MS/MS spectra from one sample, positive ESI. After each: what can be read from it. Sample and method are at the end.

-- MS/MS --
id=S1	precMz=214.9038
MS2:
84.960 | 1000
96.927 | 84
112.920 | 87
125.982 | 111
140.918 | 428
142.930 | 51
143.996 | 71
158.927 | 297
Reads as inorganic or metal-containing ion. (p = 0.80). It comes off at 0.6 min.

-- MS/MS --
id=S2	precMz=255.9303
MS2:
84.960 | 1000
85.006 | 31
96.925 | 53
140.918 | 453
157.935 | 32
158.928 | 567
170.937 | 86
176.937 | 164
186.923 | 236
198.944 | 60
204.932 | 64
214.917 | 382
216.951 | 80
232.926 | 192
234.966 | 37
Reads as inorganic or metal-containing ion. (p = 0.80). It comes off at 0.7 min.

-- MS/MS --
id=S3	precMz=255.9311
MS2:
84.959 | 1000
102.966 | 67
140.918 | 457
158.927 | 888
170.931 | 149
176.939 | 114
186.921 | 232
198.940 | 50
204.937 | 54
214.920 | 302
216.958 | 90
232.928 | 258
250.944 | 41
Reads as inorganic or metal-containing ion. (p = 0.80). It comes off at 0.7 min.

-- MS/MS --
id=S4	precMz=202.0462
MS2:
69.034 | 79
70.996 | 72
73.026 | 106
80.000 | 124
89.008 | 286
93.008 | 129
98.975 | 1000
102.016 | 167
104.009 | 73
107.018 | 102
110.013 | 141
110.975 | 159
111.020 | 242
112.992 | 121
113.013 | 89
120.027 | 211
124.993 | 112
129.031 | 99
Probably not a sample metabolite as such: calcium adduct ion, CaC6H14N2OS+. (p = 0.52). It comes off at 0.8 min.

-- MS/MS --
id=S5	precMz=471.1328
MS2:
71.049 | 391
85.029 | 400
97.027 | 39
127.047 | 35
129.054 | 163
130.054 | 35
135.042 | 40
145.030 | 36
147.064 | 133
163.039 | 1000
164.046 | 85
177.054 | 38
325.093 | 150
Reads as metal adduct ion. (p = 0.58). It comes off at 5.9 min.

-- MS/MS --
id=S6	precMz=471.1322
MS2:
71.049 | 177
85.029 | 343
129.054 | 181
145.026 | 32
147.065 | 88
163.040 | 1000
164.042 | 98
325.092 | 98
Reads as metal adduct ion. (p = 0.58). It comes off at 5.9 min.

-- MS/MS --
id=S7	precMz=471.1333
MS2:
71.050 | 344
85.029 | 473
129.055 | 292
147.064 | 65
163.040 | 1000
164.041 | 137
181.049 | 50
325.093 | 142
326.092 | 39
Reads as metal adduct ion. (p = 0.58). It comes off at 6.0 min.

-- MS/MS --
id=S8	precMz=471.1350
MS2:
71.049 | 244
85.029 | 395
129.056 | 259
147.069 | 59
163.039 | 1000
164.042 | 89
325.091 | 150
Reads as metal adduct ion. (p = 0.58). It comes off at 6.0 min.

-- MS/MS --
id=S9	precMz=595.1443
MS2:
83.046 | 45
85.027 | 95 C4H5O2+
129.054 | 104 C6H9O3+
145.048 | 33
147.064 | 53 C6H11O4+
258.131 | 35
287.055 | 1000 C15H11O6+
288.057 | 176
288.128 | 42
449.126 | 69
[M+H]+ of C30H26O13; a weak lead is Tiliroside, O=C(C=Cc1ccc(O)cc1)OCC1OC(Oc2c(-c3ccc(O)cc3)oc3cc(O)cc(O)c3c2=O)C(O)C(O)C1O or something close to it. (p = 0.65). It comes off at 6.1 min.
Candidates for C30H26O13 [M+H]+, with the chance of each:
- Tiliroside, O=C(C=Cc1ccc(O)cc1)OCC1OC(Oc2c(-c3ccc(O)cc3)oc3cc(O)cc(O)c3c2=O)C(O)C(O)C1O, p=0.38
- not listed, p=0.62

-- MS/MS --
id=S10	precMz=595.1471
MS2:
71.051 | 90
85.026 | 113
87.043 | 38
129.058 | 113
145.049 | 31
147.059 | 39
147.093 | 34
287.056 | 1000 C15H11O6+
288.059 | 197
355.104 | 64 C16H19O9+
[M+H]+ of C30H26O13; a weak lead is Tiliroside, O=C(C=Cc1ccc(O)cc1)OCC1OC(Oc2c(-c3ccc(O)cc3)oc3cc(O)cc(O)c3c2=O)C(O)C(O)C1O or something close to it. Class: Flavonoids. (p = 0.65). It comes off at 6.1 min.
Candidates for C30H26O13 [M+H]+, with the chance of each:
- Tiliroside, O=C(C=Cc1ccc(O)cc1)OCC1OC(Oc2c(-c3ccc(O)cc3)oc3cc(O)cc(O)c3c2=O)C(O)C(O)C1O, p=0.38
- not listed, p=0.62

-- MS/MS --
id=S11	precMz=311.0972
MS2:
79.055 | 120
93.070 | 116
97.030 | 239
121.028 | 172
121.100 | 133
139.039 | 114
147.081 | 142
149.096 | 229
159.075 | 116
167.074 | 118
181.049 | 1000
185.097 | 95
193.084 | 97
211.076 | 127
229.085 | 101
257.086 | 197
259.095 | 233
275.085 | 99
Reads as metal adduct ion. (p = 0.52). It comes off at 6.9 min.

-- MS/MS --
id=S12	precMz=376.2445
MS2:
209.125 | 387
209.165 | 200
218.128 | 195
219.106 | 168
275.181 | 192 C21H23+ (loss of CH11NO4)
292.199 | 724
293.188 | 871 C21H25O+ (loss of CH9NO3)
294.190 | 165
295.209 | 143 C21H27O+ (loss of CH7NO3)
302.107 | 138
302.185 | 1000
302.283 | 143
303.200 | 211
358.252 | 211
Ion formula probably C22H34NO4+. A better scan would help confirm this. (p = 0.78). It comes off at 12.8 min.

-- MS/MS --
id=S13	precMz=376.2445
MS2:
57.068 | 41
140.959 | 53
151.092 | 38
151.116 | 43
183.080 | 41 C13H11O+ (loss of C9H23NO3)
209.128 | 427
218.129 | 110
275.174 | 146
276.171 | 36
292.201 | 664
292.297 | 52
293.189 | 675 C21H25O+ (loss of CH9NO3)
294.194 | 125
302.184 | 1000
303.187 | 224
304.190 | 54
358.260 | 153
359.274 | 53
Ion formula probably C22H34NO4+. A better scan would help confirm this. (p = 0.78). It comes off at 12.8 min.

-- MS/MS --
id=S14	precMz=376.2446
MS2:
125.072 | 39
126.055 | 56 C6H8NO2+
209.126 | 350
210.127 | 66
218.126 | 62
219.115 | 71
275.170 | 148
276.177 | 40 C20H22N+ (loss of C2H12O4)
292.200 | 620
293.186 | 564 C21H25O+ (loss of CH9NO3)
294.190 | 112
302.186 | 1000
303.187 | 238
358.250 | 161
Ion formula probably C22H34NO4+. A better scan would help confirm this. (p = 0.77). It comes off at 12.8 min.

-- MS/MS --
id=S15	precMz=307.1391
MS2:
83.049 | 372 C5H7O+
91.055 | 51 C7H7+
93.068 | 44
95.012 | 1000 C5H3O2+
95.086 | 62 C7H11+
96.016 | 134
99.044 | 209 C5H7O2+
119.086 | 265 C9H11+ (loss of C4H12O8)
120.081 | 46
133.098 | 56
147.084 | 175
149.059 | 117 C9H9O2+ (loss of C4H14O6)
151.075 | 37
165.091 | 332 C10H13O2+ (loss of C3H10O6)
167.072 | 87 C9H11O3+ (loss of C4H12O5)
183.119 | 73
196.087 | 64
211.112 | 42
Ion formula probably C13H23O8+. The call may need more than this one scan. (p = 0.66). It comes off at 12.9 min.

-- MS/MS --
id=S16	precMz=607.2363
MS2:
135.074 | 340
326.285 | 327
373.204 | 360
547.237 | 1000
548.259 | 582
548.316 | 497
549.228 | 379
Ion formula probably C28H40NaO13+. A better scan would help confirm this. It comes off at 19.7 min.

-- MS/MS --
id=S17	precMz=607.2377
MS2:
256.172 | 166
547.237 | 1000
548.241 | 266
Ion formula probably C28H40NaO13+. A better scan would help confirm this. (p = 0.82). It comes off at 19.7 min.

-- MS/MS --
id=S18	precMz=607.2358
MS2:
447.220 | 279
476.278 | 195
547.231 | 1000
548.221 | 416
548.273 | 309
Ion formula probably C28H40NaO13+. It comes off at 19.7 min.

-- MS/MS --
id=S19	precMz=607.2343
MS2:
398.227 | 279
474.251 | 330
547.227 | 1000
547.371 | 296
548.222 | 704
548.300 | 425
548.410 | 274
Ion formula probably C28H40NaO13+. A better scan would help confirm this. It comes off at 19.7 min.

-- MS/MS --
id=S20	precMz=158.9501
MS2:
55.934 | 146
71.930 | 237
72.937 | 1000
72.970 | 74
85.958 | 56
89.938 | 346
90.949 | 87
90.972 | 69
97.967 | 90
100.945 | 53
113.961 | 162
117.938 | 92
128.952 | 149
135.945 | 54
Reads as inorganic or metal-containing ion. (p = 0.80). It comes off at 27.8 min.

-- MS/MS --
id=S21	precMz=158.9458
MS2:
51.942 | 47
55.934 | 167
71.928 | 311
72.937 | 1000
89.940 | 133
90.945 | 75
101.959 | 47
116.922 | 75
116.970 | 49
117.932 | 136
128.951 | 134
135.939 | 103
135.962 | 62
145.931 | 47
Reads as inorganic or metal-containing ion. (p = 0.80). It comes off at 27.8 min.

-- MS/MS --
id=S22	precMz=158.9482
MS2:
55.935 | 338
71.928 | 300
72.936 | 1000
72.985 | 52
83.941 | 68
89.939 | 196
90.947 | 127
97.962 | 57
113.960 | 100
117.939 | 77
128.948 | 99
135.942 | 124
Reads as inorganic or metal-containing ion. (p = 0.80). It comes off at 27.9 min.

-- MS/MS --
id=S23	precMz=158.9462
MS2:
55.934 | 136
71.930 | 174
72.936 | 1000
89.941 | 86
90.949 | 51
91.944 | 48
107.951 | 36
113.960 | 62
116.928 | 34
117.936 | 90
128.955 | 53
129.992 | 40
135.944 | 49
Reads as inorganic or metal-containing ion. (p = 0.80). It comes off at 27.9 min.

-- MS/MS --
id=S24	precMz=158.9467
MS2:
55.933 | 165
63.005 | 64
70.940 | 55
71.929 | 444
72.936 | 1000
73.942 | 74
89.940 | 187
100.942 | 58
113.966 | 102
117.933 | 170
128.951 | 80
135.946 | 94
Reads as inorganic or metal-containing ion. (p = 0.80). It comes off at 27.9 min.

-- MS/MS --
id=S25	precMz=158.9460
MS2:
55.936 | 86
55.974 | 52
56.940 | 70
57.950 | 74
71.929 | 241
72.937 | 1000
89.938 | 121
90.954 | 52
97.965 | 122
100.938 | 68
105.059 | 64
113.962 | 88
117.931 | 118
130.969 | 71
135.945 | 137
Reads as inorganic or metal-containing ion. (p = 0.80). It comes off at 28.1 min.

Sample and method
Source: Eremophila punicea
Instrument: micrOTOF-Q II
Study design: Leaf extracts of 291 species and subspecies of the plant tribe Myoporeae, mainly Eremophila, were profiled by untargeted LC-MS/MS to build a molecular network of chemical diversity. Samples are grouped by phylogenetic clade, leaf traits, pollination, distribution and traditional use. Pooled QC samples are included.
Setting: eremean
Material: leaf extract
Phylogenetic clade: h10
Title: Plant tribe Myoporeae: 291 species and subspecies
